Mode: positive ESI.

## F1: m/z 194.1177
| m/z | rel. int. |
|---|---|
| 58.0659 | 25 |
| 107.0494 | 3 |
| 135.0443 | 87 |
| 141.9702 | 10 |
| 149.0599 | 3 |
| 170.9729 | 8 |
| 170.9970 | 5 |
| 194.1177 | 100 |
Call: Losses from the precursor: C3H9N to 135.0443. Ion C11H16NO2+, likely [M+H]+ of C11H15NO2; structure open. A better scan would help confirm this. Estimated probability 0.78. RT = 2.0 min

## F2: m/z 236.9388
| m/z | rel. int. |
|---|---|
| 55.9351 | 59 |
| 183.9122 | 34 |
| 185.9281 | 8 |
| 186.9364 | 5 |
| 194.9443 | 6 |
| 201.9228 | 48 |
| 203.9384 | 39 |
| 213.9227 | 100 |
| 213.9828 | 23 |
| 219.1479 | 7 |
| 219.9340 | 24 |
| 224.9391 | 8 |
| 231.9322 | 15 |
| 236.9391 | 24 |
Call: Reads as inorganic or metal-containing ion. Estimated probability 0.80. RT = 2.0 min

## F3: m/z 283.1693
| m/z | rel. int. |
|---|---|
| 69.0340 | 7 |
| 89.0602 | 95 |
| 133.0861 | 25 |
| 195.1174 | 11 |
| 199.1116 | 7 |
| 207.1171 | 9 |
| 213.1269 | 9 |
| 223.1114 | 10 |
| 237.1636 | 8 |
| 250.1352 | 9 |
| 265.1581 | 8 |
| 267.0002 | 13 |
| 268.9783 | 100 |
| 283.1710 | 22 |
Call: Fragment formulas: 223.1114 C16H15O+, 213.1269 C15H17O+, 207.1171 C16H15+, 195.1174 C15H15+. Ion formula C19H23O2+; adduct and structure open. Much of the strong signal is not assigned to this ion. RT = 2.2 min

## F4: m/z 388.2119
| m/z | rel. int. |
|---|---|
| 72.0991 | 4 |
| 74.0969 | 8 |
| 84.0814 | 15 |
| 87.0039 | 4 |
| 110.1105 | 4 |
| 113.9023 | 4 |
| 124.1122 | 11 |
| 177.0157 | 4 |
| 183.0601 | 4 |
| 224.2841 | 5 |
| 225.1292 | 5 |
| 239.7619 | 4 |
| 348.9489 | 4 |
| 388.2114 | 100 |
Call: Best ion formula, uncertain: C22H30NO5+. A better scan would help confirm this. RT = 2.2 min

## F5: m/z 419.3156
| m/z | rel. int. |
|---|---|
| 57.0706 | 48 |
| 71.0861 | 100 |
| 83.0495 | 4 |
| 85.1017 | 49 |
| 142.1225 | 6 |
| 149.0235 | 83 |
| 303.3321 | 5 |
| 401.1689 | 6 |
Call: Assigned ions: 149.0235 C8H5O3+, 85.1017 C6H13+, 71.0861 C5H11+, 57.0706 C4H9+. Ion C26H43O4+, likely [M+H]+ of C26H42O4; structure open. Likely class: Benzene and substituted derivatives. Estimated probability 0.97. RT = 2.2 min.
Chance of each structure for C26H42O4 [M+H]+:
30% Diisononyl phthalate, CC(C)CCCCCCOC(=O)c1ccccc1C(=O)OCCCCCCC(C)C
5% Bis(3,5,5-trimethylhexyl) phthalate, CC(CCOC(=O)c1ccccc1C(=O)OCCC(C)CC(C)(C)C)CC(C)(C)C
3% bis(2,4-dimethylheptyl) benzene-1,2-dicarboxylate, CCCC(C)CC(C)COC(=O)c1ccccc1C(=O)OCC(C)CC(C)CCC
62% none of these

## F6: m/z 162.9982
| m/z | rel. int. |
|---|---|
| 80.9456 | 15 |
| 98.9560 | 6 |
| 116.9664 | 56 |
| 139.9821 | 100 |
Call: Reads as inorganic or metal-containing ion. Estimated probability 0.80. RT = 2.3 min

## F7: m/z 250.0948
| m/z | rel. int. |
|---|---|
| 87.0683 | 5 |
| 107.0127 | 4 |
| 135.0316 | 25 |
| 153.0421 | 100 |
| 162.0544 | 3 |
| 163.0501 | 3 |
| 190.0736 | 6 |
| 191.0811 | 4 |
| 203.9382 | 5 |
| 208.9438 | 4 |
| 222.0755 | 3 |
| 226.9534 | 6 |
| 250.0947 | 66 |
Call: Likely calcium adduct ion: CaC6H18N4O4+. Estimated probability 0.62. RT = 2.3 min

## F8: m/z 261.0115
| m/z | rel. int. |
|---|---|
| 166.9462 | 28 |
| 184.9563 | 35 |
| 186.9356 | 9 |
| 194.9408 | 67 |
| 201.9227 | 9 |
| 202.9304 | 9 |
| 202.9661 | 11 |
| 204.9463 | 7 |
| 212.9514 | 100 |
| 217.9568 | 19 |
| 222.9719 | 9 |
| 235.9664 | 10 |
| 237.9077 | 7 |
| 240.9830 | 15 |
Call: Reads as inorganic or metal-containing ion. Estimated probability 0.80. RT = 2.3 min

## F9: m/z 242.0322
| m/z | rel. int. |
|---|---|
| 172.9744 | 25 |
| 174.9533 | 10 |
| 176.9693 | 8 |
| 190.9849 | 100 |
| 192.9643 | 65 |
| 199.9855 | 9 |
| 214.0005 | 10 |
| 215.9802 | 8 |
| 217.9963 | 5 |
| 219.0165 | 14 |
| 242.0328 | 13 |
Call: Reads as inorganic or metal-containing ion. Estimated probability 0.80. RT = 2.3 min

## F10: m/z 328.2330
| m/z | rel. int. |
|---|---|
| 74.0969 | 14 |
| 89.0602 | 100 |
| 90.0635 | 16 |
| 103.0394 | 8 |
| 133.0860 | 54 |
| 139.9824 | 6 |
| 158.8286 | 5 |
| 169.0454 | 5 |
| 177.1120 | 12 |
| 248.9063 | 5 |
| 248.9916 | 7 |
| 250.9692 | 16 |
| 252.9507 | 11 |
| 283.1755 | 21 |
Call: Losses from the precursor: C2H7N to 283.1755. Main product ions: 283.1755 C12H27O7+, 133.0860 C6H13O3+, 89.0602 C4H9O2+. Ion C14H34NO7+, likely [M+NH4]+ of C14H30O7; structure open. Likely class: Organooxygen compounds. Estimated probability 0.90. RT = 2.4 min.
Chance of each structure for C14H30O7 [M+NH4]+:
48% CCOCCOCCOCCOCCOCCOCCO
3% CCC(O)COCCOCCOCCOCCOCCO
49% none of these

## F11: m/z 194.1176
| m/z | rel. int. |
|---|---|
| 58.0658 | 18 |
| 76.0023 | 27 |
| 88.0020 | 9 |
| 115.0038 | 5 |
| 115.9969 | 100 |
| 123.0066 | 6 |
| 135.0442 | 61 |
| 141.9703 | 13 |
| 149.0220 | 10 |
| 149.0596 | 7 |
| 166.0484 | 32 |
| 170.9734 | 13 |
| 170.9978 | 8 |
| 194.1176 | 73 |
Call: Losses from the precursor: C3H9N to 135.0442. Ion formula C11H16NO2+; adduct and structure open. A better scan would help confirm this. Much of the strong signal is not assigned to this ion. RT = 2.4 min

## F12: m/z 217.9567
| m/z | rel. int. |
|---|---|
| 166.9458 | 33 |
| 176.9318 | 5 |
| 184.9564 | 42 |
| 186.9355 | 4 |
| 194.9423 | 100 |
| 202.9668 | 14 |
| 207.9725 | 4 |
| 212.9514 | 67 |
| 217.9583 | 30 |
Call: Reads as inorganic or metal-containing ion. Estimated probability 0.80. RT = 2.4 min

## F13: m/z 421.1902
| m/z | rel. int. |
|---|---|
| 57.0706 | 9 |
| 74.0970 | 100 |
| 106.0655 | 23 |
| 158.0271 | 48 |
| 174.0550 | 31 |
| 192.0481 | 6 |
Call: Assigned ions: 192.0481 C10H10NOS+, 174.0550 C10H8NO2+, 158.0271 C6H8NO2S+, 106.0655 C7H8N+, 74.0970 C4H12N+, 57.0706 C4H9+. Best ion formula, uncertain: C20H29N4O4S+. Estimated probability 0.51. RT = 2.4 min

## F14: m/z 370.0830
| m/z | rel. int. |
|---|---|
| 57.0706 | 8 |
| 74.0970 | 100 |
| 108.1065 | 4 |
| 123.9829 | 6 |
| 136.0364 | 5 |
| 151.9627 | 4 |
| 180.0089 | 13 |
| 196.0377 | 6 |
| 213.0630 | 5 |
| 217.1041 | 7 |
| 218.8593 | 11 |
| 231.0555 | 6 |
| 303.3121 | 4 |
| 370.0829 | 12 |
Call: Ion C16H17N3NaO4S+, likely [M+Na]+ of C16H17N3O4S; structure open. Likely class: Lactams. A better scan would help confirm this. Estimated probability 0.93. RT = 2.4 min

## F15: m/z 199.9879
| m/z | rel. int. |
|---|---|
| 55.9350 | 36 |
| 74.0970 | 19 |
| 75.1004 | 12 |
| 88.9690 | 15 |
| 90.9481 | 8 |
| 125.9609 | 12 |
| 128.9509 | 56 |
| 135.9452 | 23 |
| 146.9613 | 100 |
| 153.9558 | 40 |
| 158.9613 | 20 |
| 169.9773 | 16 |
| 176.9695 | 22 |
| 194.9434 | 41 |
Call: Reads as inorganic or metal-containing ion. Estimated probability 0.80. RT = 2.5 min

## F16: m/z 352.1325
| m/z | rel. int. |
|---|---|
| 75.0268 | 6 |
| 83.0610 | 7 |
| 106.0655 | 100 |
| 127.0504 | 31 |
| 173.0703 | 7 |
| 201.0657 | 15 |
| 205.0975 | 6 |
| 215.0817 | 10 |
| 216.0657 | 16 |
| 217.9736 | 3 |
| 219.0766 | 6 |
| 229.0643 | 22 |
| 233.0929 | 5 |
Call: Formula candidates: C16H22N3O4S+, score 0.74. Assuming C16H22N3O4S+: fragment formulas: 229.0643 C9H13N2O3S+, 216.0657 C12H10NO3+, 127.0504 C5H7N2O2+, 106.0655 C7H8N+. RT = 2.5 min

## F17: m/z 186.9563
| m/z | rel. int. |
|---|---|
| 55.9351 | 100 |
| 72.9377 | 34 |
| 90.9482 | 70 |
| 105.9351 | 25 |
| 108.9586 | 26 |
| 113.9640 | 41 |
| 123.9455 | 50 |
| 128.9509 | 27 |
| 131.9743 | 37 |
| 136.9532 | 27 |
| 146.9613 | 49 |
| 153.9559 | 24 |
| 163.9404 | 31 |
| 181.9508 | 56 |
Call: Reads as inorganic or metal-containing ion. Estimated probability 0.80. RT = 2.5 min

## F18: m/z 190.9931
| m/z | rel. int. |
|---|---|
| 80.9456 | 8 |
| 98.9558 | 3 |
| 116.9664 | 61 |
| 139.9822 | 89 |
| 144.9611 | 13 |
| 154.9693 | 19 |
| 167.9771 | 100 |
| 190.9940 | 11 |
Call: Reads as inorganic or metal-containing ion. Estimated probability 0.80. RT = 2.5 min

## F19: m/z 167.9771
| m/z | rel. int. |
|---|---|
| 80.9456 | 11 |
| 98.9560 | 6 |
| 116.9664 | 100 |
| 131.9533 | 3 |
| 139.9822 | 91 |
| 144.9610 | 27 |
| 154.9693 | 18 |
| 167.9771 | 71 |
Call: Reads as inorganic or metal-containing ion. Estimated probability 0.80. RT = 2.5 min

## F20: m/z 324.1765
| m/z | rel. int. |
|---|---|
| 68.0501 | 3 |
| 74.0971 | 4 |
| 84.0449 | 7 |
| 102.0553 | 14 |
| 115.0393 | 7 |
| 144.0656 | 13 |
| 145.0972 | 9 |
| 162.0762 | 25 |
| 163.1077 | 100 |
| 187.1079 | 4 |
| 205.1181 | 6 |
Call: Fragments: 163.1077 C6H15N2O3+, 162.0762 C6H12NO4+, 144.0656 C6H10NO3+, 102.0553 C4H8NO2+. Ion C12H26N3O7+, likely [M+H]+ of C12H25N3O7; structure open. Likely class: Organooxygen compounds. Estimated probability 0.99. RT = 2.5 min.
Chance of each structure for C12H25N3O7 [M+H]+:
27% 4-O-(6-Amino-6-deoxy-glucopyranosyl)-2-deoxy-streptamine, NCC1OC(OC2C(N)CC(N)C(O)C2O)C(O)C(O)C1O
21% Paromamine, NC1CC(N)C(OC2OC(CO)C(O)C(O)C2N)C(O)C1O
10% Tobramycin, fragment AB or degraded, NC1CC(N)C(OC2OC(CO)C(O)C(N)C2O)C(O)C1O
42% none of these

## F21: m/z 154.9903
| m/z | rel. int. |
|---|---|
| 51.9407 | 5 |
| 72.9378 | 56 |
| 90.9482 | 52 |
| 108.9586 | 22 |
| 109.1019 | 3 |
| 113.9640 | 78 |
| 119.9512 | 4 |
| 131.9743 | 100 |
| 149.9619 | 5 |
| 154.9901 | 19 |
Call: Reads as inorganic or metal-containing ion. Estimated probability 0.80. RT = 2.5 min

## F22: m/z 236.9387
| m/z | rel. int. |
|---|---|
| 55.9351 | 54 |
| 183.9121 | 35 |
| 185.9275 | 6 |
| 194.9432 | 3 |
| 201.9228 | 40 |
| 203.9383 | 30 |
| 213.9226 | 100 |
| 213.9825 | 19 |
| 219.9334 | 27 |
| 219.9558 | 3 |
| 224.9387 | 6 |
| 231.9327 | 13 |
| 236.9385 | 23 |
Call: Reads as inorganic or metal-containing ion. Estimated probability 0.80. RT = 2.5 min

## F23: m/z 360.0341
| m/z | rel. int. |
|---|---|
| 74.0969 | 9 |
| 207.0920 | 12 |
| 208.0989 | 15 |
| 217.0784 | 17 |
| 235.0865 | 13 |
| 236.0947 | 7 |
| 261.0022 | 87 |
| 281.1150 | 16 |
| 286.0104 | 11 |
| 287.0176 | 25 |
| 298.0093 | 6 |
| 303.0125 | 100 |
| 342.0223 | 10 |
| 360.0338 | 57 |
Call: Main product ions: 303.0125 C14H12BrN2O+, 287.0176 C14H12BrN2+, 261.0022 C12H10BrN2+, 235.0865 C15H11N2O+, 207.0920 C14H11N2+. Ion C16H15BrN3O2+, likely [M+H]+ of C16H14BrN3O2; structure open. Estimated probability 0.86. RT = 2.7 min

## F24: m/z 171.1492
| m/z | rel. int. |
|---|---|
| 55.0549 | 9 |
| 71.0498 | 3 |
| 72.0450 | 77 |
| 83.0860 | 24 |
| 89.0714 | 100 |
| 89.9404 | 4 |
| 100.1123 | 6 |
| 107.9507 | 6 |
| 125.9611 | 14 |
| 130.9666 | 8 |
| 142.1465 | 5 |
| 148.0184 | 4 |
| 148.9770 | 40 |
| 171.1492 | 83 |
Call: Fragments: 89.0714 C3H9N2O+, 72.0450 C3H6NO+. Ion C9H19N2O+, likely [M+H]+ of C9H18N2O; structure open. Estimated probability 0.88. RT = 2.7 min.
Chance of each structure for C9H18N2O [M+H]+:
49% 3-Cyclohexyl-1,1-dimethylurea, CN(C)C(=O)NC1CCCCC1
51% none of these

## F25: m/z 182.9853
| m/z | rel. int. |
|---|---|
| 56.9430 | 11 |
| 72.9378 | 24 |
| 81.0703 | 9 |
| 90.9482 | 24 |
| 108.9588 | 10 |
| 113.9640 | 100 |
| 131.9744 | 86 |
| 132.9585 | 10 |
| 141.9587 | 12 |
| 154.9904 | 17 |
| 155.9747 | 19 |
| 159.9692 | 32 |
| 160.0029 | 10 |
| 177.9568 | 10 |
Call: Reads as inorganic or metal-containing ion. Estimated probability 0.80. RT = 2.7 min

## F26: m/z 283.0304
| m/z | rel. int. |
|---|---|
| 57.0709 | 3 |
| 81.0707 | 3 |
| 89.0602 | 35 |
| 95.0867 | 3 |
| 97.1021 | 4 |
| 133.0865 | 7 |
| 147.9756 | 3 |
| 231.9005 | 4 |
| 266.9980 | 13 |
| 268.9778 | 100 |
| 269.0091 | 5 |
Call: Not annotated. RT = 2.7 min

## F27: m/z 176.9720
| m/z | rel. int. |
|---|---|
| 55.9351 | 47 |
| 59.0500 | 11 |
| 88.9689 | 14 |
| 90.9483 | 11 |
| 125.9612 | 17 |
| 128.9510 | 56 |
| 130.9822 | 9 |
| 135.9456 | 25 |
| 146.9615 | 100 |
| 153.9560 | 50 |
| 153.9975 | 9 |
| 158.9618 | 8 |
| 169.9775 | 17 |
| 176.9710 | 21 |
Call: Reads as inorganic or metal-containing ion. Estimated probability 0.80. RT = 2.8 min

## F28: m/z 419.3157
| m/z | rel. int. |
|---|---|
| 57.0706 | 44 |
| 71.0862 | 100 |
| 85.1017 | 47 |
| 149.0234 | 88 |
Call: Fragment formulas: 149.0234 C8H5O3+, 85.1017 C6H13+, 71.0862 C5H11+, 57.0706 C4H9+. Ion C26H43O4+, likely [M+H]+ of C26H42O4; structure open. Likely class: Benzene and substituted derivatives. Estimated probability 0.98. RT = 2.8 min.
Chance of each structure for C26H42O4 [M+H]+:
30% Diisononyl phthalate, CC(C)CCCCCCOC(=O)c1ccccc1C(=O)OCCCCCCC(C)C
5% Bis(3,5,5-trimethylhexyl) phthalate, CC(CCOC(=O)c1ccccc1C(=O)OCCC(C)CC(C)(C)C)CC(C)(C)C
3% bis(2,4-dimethylheptyl) benzene-1,2-dicarboxylate, CCCC(C)CC(C)COC(=O)c1ccccc1C(=O)OCC(C)CC(C)CCC
62% none of these

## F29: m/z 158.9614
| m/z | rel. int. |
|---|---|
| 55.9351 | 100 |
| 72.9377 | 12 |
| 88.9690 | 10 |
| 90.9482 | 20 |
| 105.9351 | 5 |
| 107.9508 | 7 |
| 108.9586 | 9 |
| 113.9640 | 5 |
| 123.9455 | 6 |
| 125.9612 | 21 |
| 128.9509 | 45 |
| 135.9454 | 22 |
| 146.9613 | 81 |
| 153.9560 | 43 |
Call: Reads as inorganic or metal-containing ion. Estimated probability 0.80. RT = 3.0 min

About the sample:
Mass spectrometer: Q Exactive HF
Study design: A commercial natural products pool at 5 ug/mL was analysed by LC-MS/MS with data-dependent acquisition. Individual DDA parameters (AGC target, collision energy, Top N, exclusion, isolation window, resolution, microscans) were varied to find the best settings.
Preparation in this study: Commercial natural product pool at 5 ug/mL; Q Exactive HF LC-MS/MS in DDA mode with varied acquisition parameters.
Run details: material: commercial natural products pool; dose: 5 ug/mL; method: DDA, AGC target 5E5
Dataset: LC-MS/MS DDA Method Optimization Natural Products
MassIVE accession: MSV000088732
